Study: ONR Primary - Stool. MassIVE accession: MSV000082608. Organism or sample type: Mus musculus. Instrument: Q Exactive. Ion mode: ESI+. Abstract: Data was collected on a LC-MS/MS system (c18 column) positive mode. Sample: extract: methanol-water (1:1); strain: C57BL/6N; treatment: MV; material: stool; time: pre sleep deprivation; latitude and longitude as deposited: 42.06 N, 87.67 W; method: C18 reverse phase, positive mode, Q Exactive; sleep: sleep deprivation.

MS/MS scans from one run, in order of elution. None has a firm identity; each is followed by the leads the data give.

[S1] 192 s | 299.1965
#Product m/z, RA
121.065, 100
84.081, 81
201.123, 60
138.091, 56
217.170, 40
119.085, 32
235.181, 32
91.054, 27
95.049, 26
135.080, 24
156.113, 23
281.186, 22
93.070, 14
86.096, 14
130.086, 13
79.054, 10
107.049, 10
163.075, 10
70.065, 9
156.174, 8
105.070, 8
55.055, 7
Best ion formula, uncertain: C15H27N2O4+.
Peak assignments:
- 55.055 = C4H7+
- 70.065 = C4H8N+
- 79.054 = C6H7+
- 84.081 = C5H10N+
- 86.096 = C5H12N+
- 91.054 = C7H7+
- 93.070 = C7H9+
- 95.049 = C6H7O+
- 105.070 = C8H9+ loss of C7H18N2O4
- 107.049 = C7H7O+ loss of C8H20N2O3
- 119.085 = C9H11+ loss of C6H16N2O4
- 121.065 = C8H9O+ loss of C7H18N2O3
- 130.086 = C6H12NO2+ loss of C9H15NO2
- 135.080 = C9H11O+ loss of C6H16N2O3
- 138.091 = C8H12NO+ loss of C7H15NO3
- 156.174 = C10H22N+ loss of C5H5NO4
- 163.075 = C10H11O2+ loss of C5H16N2O2
- 201.123 = C9H17N2O3+ loss of C6H10O
- 217.170 = C14H21N2+ loss of CH6O4
- 235.181 = C14H23N2O+ loss of CH2O2 + H2O
- 281.186 = C15H25N2O3+ loss of H2O

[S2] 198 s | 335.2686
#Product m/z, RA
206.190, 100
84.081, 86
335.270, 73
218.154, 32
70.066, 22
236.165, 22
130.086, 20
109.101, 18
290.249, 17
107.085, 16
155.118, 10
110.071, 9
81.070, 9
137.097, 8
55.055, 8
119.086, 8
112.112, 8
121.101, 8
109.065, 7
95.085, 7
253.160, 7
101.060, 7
Best ion formula, uncertain: C20H35N2O2+.
Peak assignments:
- 55.055 = C4H7+
- 70.066 = C4H8N+
- 81.070 = C6H9+
- 84.081 = C5H10N+
- 95.085 = C7H11+
- 101.060 = C5H9O2+
- 107.085 = C8H11+
- 109.065 = C7H9O+
- 109.101 = C8H13+
- 112.112 = C7H14N+
- 119.086 = C9H11+
- 121.101 = C9H13+
- 130.086 = C6H12NO2+
- 137.097 = C9H13O+ loss of C11H22N2O
- 155.118 = C8H15N2O+ loss of C12H20O
- 206.190 = C14H24N+ loss of C6H11NO2
- 218.154 = C14H20NO+ loss of C6H15NO
- 236.165 = C14H22NO2+ loss of C6H13N
- 290.249 = C19H32NO+ loss of CH3NO
- 335.270 = precursor

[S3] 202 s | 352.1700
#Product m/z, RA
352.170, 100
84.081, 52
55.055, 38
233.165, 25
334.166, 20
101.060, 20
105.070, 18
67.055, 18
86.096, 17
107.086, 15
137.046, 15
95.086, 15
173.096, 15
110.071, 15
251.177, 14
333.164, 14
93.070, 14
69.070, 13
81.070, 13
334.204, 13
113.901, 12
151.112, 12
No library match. No formula scored well. By mass alone: 151.112 C10H15O+, 137.046 C5H5N4O+, 110.071 C5H8N3+, 107.086 C8H11+, 105.070 C8H9+, 101.060 C5H9O2+, 95.086 C7H11+, 93.070 C7H9+, 86.096 C5H12N+, 84.081 C5H10N+, 81.070 C6H9+, 69.070 C5H9+, 67.055 C5H7+, 55.055 C4H7+.

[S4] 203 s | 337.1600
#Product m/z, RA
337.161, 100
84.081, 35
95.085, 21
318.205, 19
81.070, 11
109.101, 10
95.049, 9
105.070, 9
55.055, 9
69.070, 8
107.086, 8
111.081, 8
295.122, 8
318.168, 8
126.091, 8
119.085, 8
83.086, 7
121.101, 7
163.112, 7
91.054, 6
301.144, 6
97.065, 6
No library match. No formula scored well. By mass alone: 163.112 C11H15O+, 126.091 C7H12NO+, 121.101 C9H13+, 119.085 C9H11+, 111.081 C7H11O+, 109.101 C8H13+, 107.086 C8H11+, 105.070 C8H9+, 97.065 C6H9O+, 95.085 C7H11+, 95.049 C6H7O+, 91.054 C7H7+, 84.081 C5H10N+, 83.086 C6H11+, 81.070 C6H9+, 69.070 C5H9+, 55.055 C4H7+.

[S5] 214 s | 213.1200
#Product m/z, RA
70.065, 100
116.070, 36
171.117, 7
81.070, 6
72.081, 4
Ion C10H17N2O3+, likely [M+H]+ of C10H16N2O3; structure open. Likely class: Carboxylic acids and derivatives.
Peak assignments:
- 70.065 = C4H8N+ loss of C6H9NO3
- 81.070 = C6H9+ loss of C4H8N2O3
- 116.070 = C5H10NO2+ loss of C5H7NO

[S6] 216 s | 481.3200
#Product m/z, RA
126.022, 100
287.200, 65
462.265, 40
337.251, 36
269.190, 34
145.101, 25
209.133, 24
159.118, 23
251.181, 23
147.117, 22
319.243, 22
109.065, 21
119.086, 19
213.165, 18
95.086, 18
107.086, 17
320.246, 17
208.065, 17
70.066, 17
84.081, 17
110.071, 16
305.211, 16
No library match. No formula scored well. By mass alone: 147.117 C11H15+, 145.101 C11H13+, 119.086 C9H11+, 110.071 C5H8N3+, 109.065 C7H9O+, 107.086 C8H11+, 95.086 C7H11+, 84.081 C5H10N+, 70.066 C4H8N+.

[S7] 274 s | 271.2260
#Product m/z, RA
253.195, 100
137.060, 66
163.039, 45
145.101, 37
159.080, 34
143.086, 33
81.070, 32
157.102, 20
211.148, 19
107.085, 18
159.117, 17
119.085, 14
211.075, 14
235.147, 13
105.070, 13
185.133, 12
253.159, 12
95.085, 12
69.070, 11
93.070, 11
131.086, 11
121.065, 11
Best ion formula, uncertain: C16H31O3+. This ion alone may not settle the call.

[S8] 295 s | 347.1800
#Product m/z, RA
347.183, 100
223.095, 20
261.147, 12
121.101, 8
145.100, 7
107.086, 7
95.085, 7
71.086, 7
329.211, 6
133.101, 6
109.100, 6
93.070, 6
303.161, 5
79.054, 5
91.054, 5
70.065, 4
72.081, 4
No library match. No formula scored well. By mass alone: 133.101 C10H13+, 121.101 C9H13+, 109.100 C8H13+, 107.086 C8H11+, 95.085 C7H11+, 93.070 C7H9+, 91.054 C7H7+, 79.054 C6H7+, 72.081 C4H10N+, 71.086 C5H11+, 70.065 C4H8N+.

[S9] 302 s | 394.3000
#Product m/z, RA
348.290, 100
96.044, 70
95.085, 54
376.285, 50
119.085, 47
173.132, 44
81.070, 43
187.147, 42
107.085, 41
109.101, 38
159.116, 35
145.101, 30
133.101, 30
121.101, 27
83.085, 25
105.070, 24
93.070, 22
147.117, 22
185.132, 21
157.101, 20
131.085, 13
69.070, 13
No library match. No formula scored well. By mass alone: 173.132 C13H17+, 159.116 C12H15+, 157.101 C12H13+, 147.117 C11H15+, 145.101 C11H13+, 133.101 C10H13+, 131.085 C10H11+, 121.101 C9H13+, 119.085 C9H11+, 109.101 C8H13+, 107.085 C8H11+, 105.070 C8H9+, 96.044 C5H6NO+, 95.085 C7H11+, 93.070 C7H9+, 83.085 C6H11+, 81.070 C6H9+, 69.070 C5H9+.

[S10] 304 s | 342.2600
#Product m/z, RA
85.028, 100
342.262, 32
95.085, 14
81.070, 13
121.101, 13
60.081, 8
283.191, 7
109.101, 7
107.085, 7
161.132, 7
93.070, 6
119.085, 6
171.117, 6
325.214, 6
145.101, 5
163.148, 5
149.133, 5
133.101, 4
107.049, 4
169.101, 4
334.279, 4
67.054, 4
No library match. No formula scored well. By mass alone: 121.101 C9H13+, 119.085 C9H11+, 109.101 C8H13+, 107.085 C8H11+, 95.085 C7H11+, 93.070 C7H9+, 85.028 C4H5O2+, 81.070 C6H9+, 60.081 C3H10N+.

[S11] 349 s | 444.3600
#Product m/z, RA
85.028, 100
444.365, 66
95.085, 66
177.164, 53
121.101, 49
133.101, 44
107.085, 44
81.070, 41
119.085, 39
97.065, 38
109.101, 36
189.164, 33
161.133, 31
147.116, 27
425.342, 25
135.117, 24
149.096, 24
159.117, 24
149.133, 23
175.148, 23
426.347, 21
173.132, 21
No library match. Candidate ion formulas, none certain: C25H51NO3P+ (score 0.16, explains 96%). By mass alone: 173.132 C13H17+, 161.133 C12H17+, 159.117 C12H15+, 149.133 C11H17+, 149.096 C10H13O+, 147.116 C11H15+, 135.117 C10H15+, 133.101 C10H13+, 121.101 C9H13+, 119.085 C9H11+, 109.101 C8H13+, 107.085 C8H11+, 97.065 C6H9O+, 95.085 C7H11+, 85.028 C4H5O2+, 81.070 C6H9+.

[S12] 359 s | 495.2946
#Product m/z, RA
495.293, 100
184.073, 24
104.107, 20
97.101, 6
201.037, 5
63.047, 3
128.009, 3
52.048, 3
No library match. No formula scored well. By mass alone: 104.107 C5H14NO+, 97.101 C7H13+.

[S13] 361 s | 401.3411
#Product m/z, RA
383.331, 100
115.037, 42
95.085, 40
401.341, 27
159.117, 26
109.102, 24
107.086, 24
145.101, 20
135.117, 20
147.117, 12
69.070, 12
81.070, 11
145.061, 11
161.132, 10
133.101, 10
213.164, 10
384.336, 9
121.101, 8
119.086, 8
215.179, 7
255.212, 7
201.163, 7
Best ion formula, uncertain: C27H45O2+. Likely class: Steroids and steroid derivatives.
Ranked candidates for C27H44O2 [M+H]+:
- 27alpha-Hydroxy-8-dehydrocholesterol, CC(CO)CCCC(C)C1CCC2C3=C(CCC21C)C1(C)CCC(O)CC1=CC3 0.14
- cholesta-5,7-dien-3beta,25-diol, CC(CCCC(C)(C)O)C1CCC2C3=CC=C4CC(O)CCC4(C)C3CCC21C 0.07
- cholesta-5,7-dien-3beta,24S-diol, CC(C)C(O)CCC(C)C1CCC2C3=CC=C4CC(O)CCC4(C)C3CCC21C 0.05
- other 0.74
Peak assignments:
- 69.070 = C5H9+
- 81.070 = C6H9+
- 95.085 = C7H11+
- 107.086 = C8H11+
- 109.102 = C8H13+
- 119.086 = C9H11+
- 121.101 = C9H13+
- 133.101 = C10H13+
- 135.117 = C10H15+
- 145.101 = C11H13+
- 147.117 = C11H15+
- 159.117 = C12H15+
- 161.132 = C12H17+
- 201.163 = C15H21+
- 213.164 = C16H21+ loss of C11H24O2
- 215.179 = C16H23+ loss of C11H22O2
- 383.331 = C27H43O+ loss of H2O
- 401.341 = precursor

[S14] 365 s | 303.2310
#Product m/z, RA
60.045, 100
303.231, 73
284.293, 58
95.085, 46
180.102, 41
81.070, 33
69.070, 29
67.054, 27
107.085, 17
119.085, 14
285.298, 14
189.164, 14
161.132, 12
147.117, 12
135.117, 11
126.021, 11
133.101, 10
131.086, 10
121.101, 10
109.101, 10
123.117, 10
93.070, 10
Best ion formula, uncertain: C20H31O2+.
Peak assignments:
- 67.054 = C5H7+
- 69.070 = C5H9+
- 81.070 = C6H9+
- 93.070 = C7H9+
- 95.085 = C7H11+
- 107.085 = C8H11+ loss of C12H20O2
- 109.101 = C8H13+ loss of C12H18O2
- 119.085 = C9H11+ loss of C11H20O2
- 121.101 = C9H13+ loss of C11H18O2
- 123.117 = C9H15+ loss of C11H16O2
- 131.086 = C10H11+ loss of C10H20O2
- 133.101 = C10H13+ loss of C10H18O2
- 135.117 = C10H15+ loss of C10H16O2
- 147.117 = C11H15+ loss of C9H16O2
- 161.132 = C12H17+ loss of C8H14O2
- 189.164 = C14H21+ loss of C6H10O2
- 303.231 = precursor

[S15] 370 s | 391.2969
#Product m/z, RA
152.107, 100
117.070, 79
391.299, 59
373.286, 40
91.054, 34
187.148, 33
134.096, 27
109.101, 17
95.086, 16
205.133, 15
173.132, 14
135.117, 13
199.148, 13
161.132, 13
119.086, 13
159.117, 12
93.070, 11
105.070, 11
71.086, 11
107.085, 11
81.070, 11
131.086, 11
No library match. No formula scored well. Precursor loses H2O to 373.286. By mass alone: 173.132 C13H17+, 161.132 C12H17+, 159.117 C12H15+, 152.107 C9H14NO+, 135.117 C10H15+, 134.096 C9H12N+, 131.086 C10H11+, 119.086 C9H11+, 117.070 C9H9+, 109.101 C8H13+, 107.085 C8H11+, 105.070 C8H9+, 95.086 C7H11+, 93.070 C7H9+, 91.054 C7H7+, 81.070 C6H9+, 71.086 C5H11+.

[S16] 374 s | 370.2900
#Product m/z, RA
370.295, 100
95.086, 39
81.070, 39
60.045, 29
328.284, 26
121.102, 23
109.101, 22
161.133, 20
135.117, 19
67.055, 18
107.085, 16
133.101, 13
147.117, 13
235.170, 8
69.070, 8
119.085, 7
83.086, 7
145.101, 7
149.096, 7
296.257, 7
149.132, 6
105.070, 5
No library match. No formula scored well. By mass alone: 161.133 C12H17+, 149.132 C11H17+, 149.096 C10H13O+, 147.117 C11H15+, 145.101 C11H13+, 135.117 C10H15+, 133.101 C10H13+, 121.102 C9H13+, 119.085 C9H11+, 109.101 C8H13+, 107.085 C8H11+, 105.070 C8H9+, 95.086 C7H11+, 83.086 C6H11+, 81.070 C6H9+, 69.070 C5H9+, 67.055 C5H7+, 60.045 C2H6NO+.

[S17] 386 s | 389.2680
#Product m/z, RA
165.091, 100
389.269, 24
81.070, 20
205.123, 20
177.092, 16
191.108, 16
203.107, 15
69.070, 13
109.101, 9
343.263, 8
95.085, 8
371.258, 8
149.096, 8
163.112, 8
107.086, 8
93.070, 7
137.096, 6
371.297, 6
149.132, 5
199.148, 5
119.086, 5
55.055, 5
Ion C24H37O4+, likely [M+H]+ of C24H36O4; structure open. Likely class: Prenol lipids.
Ranked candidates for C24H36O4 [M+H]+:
- CC(=CCCC(C)CCCC1(C)CCc2c(C)c(O)c(C)c(C)c2O1)C(=O)O (in silico) 0.15
- other 0.85
Peak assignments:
- 55.055 = C4H7+
- 69.070 = C5H9+
- 81.070 = C6H9+
- 93.070 = C7H9+
- 95.085 = C7H11+
- 107.086 = C8H11+
- 109.101 = C8H13+
- 119.086 = C9H11+
- 137.096 = C9H13O+
- 149.096 = C10H13O+
- 149.132 = C11H17+
- 163.112 = C11H15O+
- 165.091 = C10H13O2+
- 199.148 = C15H19+ loss of C9H18O4
- 343.263 = C23H35O2+ loss of CH2O2
- 371.258 = C24H35O3+ loss of H2O
- 389.269 = precursor

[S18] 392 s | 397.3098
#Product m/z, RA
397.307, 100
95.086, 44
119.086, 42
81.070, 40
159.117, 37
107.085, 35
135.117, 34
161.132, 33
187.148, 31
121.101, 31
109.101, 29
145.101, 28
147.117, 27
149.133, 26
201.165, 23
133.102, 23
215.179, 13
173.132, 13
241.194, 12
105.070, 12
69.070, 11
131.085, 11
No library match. Candidate ion formulas, none certain: C27H41O2+ (score 0.90, explains 95%). If C27H41O2+: assigned ions: 241.194 C18H25+, 215.179 C16H23+, 187.148 C14H19+, 173.132 C13H17+, 161.132 C12H17+, 159.117 C12H15+, 149.133 C11H17+, 147.117 C11H15+, 145.101 C11H13+, 135.117 C10H15+, 133.102 C10H13+, 131.085 C10H11+, 121.101 C9H13+, 119.086 C9H11+, 109.101 C8H13+, 107.085 C8H11+, 105.070 C8H9+, 95.086 C7H11+, 81.070 C6H9+, 69.070 C5H9+.

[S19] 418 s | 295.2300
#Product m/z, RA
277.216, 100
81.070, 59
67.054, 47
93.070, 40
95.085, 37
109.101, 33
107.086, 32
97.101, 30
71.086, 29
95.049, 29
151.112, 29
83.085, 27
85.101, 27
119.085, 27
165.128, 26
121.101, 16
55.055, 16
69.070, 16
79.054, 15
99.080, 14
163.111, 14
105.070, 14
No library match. No formula scored well. By mass alone: 95.085 C7H11+, 95.049 C6H7O+, 93.070 C7H9+, 85.101 C6H13+, 83.085 C6H11+, 81.070 C6H9+, 79.054 C6H7+, 71.086 C5H11+, 69.070 C5H9+, 67.054 C5H7+, 55.055 C4H7+.

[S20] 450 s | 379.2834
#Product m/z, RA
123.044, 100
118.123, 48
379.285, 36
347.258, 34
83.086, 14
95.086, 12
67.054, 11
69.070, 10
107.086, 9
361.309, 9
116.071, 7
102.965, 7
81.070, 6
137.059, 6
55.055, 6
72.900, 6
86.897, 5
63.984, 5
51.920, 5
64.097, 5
Ion C23H39O4+, likely [M+H]+ of C23H38O4; structure open.
Peak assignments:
- 55.055 = C4H7+
- 67.054 = C5H7+
- 69.070 = C5H9+
- 81.070 = C6H9+
- 83.086 = C6H11+
- 95.086 = C7H11+
- 107.086 = C8H11+
- 123.044 = C7H7O2+
- 137.059 = C8H9O2+
- 347.258 = C22H35O3+ loss of CH4O
- 379.285 = precursor
